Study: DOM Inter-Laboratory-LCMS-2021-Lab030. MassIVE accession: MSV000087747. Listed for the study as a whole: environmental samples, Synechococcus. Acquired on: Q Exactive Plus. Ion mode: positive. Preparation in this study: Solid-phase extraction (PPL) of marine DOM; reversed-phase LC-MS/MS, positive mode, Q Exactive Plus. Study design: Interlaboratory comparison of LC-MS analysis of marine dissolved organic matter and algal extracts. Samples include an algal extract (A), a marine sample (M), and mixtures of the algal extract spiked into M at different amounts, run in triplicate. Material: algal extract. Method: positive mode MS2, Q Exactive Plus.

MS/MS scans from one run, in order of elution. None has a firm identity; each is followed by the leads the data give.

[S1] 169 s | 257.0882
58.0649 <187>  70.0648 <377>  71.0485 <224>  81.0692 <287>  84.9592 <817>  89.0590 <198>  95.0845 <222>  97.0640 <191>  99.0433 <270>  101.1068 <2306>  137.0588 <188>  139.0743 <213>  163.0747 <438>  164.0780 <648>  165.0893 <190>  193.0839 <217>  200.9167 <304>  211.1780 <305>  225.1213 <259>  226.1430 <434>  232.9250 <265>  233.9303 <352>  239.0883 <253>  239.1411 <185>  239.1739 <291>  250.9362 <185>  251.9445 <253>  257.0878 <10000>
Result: Composition C12H14N2NaO3+; not identified further. Another ion of the same compound would help confirm this.

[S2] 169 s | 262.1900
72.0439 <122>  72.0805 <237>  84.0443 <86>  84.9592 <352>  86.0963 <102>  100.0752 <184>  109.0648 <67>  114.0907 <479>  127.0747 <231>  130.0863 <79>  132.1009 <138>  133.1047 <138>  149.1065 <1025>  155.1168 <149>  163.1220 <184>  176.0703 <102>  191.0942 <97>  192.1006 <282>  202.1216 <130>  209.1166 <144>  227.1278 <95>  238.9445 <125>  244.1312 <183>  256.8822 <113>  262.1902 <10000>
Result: By mass alone: 163.1220 C10H15N2+, 155.1168 C8H15N2O+, 149.1065 C9H13N2+, 114.0907 C6H12NO+, 100.0752 C5H10NO+, 86.0963 C5H12N+, 84.0443 C4H6NO+, 72.0805 C4H10N+, 72.0439 C3H6NO+.

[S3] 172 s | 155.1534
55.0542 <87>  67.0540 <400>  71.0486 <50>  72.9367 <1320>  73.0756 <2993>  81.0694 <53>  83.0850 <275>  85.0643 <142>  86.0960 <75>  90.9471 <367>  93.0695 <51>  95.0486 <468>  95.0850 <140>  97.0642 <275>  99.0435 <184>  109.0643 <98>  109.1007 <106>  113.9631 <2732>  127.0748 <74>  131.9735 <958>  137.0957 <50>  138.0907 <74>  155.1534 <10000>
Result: Composition C9H19N2+; not identified further. A better scan would help confirm this.
